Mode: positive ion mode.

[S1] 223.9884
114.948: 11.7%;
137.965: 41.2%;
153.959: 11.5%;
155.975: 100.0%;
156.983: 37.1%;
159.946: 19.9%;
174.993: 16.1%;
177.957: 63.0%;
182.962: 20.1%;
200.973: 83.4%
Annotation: Reads as inorganic or metal-containing ion. Estimated probability 0.80. Retention 8.2 min.

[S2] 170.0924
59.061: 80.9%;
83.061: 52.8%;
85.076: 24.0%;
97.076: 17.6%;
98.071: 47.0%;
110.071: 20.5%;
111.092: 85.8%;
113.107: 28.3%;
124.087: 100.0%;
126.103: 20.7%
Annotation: Mass differences fit CO2 to 126.103, CH2O2 to 124.087, C2H4O2 to 110.071. C7H12N3O2+; most likely C7H11N3O2 as [M+H]+. No structure assigned. Estimated probability 0.78. Retention 8.2 min.
Chance of each structure: 1-Methyl-L-histidine, Cn1cnc(CC(N)C(=O)O)c1 as [M+H]+: 0.06; 3-methylhistidine, C[n+]1c[nH]cc1CC(N)C(=O)O as [M+H]+: 0.06; 2-(1H-imidazol-5-ylmethylamino)propanoic acid, CC(NCc1cnc[nH]1)C(=O)O as [M+H]+: 0.04; none of these: 0.84

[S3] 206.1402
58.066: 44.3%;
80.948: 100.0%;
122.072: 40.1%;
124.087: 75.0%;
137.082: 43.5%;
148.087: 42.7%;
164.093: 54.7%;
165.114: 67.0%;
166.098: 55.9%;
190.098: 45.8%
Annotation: Mass differences fit C3H6 to 164.093. The ion is C10H16N5+. A better scan would help confirm this. Estimated probability 0.96. Retention 8.2 min.

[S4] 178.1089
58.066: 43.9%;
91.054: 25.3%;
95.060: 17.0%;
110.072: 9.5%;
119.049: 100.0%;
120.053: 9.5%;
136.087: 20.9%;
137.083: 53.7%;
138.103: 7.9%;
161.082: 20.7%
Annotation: Mass differences fit NH3 to 161.082. The ion is C8H12N5+. Estimated probability 0.93. Retention 8.2 min.

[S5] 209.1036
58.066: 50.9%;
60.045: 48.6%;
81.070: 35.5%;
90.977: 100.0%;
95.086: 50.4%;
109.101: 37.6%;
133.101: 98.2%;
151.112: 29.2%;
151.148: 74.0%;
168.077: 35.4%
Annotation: Best ion formula, uncertain: C9H13N4O2+. A better scan would help confirm this. Retention 8.2 min.

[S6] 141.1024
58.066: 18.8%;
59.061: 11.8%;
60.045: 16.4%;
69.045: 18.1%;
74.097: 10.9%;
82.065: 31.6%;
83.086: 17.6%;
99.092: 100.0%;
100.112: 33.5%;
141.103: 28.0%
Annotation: Mass differences fit C2H2O to 99.092. C7H13N2O+; most likely C7H12N2O as [M+H]+. No structure assigned. Estimated probability 0.85. Retention 8.2 min.

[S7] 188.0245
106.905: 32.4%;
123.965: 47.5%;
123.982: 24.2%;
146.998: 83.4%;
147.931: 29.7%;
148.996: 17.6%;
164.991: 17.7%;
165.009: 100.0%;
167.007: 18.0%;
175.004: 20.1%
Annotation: Likely iron adduct ion: FeC5H12N2O2+. Estimated probability 0.65. Retention 8.2 min.

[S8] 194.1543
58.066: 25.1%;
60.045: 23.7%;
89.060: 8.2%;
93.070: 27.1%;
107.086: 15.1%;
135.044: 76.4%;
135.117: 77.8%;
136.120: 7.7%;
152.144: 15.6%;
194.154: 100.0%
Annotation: Mass differences fit C2H2O to 152.144. C12H20NO+; most likely C12H19NO as [M+H]+. No structure assigned. Estimated probability 0.85. Retention 8.3 min.
Chance of each structure for C12H19NO [M+H]+: N-(1-adamantyl)acetamide, CC(=O)NC12CC3CC(CC(C3)C1)C2: 0.06; N-(4,7,7-trimethyl-3-bicyclo[4.1.0]hept-4-enyl)acetamide, CC(=O)NC1CC2C(C=C1C)C2(C)C: 0.04; none of these: 0.90

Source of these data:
Organism: Homo sapiens
Mass spectrometer: Q Exactive
Study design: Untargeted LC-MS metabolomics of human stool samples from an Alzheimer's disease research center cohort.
This injection: material: stool
Project: U19 Stanford ADRC Samples
Tags: metabolomics, stool samples
